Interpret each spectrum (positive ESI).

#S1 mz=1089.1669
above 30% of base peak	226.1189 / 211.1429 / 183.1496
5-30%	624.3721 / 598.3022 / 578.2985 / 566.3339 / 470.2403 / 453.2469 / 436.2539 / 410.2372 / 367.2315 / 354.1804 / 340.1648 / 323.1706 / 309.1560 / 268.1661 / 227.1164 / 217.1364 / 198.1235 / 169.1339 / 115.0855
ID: No confident formula. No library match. RT = 5.1 min

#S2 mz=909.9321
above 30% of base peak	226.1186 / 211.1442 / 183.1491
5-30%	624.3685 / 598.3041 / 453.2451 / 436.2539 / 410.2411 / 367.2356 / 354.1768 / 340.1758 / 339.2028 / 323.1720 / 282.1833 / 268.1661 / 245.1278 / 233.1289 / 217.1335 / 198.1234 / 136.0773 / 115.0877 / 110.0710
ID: Fragments with one fitting formula: 110.0710 C5H8N3+. No confident formula. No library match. RT = 5.1 min

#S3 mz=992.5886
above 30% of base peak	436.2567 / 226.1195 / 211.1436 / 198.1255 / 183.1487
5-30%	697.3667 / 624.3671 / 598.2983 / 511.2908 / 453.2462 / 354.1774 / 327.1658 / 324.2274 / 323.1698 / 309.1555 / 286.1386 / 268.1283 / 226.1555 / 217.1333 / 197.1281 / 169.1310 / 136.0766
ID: Fragments with one fitting formula: 136.0766 C8H10NO+. Often a marker: 136.0766 (tyrosine immonium); isomers are possible. No confident formula. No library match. RT = 5.2 min

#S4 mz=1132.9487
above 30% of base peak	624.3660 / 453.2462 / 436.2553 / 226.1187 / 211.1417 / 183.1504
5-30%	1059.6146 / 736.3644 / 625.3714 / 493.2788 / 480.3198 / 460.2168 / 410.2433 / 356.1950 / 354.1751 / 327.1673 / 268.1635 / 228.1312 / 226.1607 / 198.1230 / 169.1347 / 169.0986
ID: Fragments with one fitting formula: 169.1347 C9H17N2O+. No confident formula. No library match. RT = 5.3 min

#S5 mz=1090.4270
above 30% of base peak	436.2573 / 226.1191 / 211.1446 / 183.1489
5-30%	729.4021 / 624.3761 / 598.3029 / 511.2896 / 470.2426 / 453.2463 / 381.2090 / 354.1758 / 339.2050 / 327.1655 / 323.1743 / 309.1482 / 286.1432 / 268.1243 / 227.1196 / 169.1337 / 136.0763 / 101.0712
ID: Fragments with one fitting formula: 136.0763 C8H10NO+, 101.0712 C4H9N2O+. Often a marker: 136.0763 (tyrosine immonium); isomers are possible. No confident formula. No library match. RT = 5.3 min

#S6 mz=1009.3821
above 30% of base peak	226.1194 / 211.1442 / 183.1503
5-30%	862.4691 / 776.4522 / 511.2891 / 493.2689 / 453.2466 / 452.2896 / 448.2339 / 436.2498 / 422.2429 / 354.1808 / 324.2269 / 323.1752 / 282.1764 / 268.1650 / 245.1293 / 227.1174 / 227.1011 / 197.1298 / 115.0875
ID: Fragments with one fitting formula: 115.0875 C5H11N2O+. No confident formula. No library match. RT = 5.3 min

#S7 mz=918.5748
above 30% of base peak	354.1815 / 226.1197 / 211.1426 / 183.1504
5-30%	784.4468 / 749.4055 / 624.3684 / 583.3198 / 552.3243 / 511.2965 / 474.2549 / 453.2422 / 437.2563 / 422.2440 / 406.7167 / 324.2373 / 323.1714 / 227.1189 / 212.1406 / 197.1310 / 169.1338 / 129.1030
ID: Fragments with one fitting formula: 129.1030 C6H13N2O+. No confident formula. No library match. RT = 5.8 min

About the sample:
Sample origin: Homo sapiens
Instrument: maXis
Study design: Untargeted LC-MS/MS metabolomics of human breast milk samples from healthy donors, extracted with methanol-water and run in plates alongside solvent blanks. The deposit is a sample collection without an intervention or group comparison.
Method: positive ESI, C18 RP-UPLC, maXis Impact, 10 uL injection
Clinical group: healthy
Material: breast milk
Extract: methanol-water (4:1)
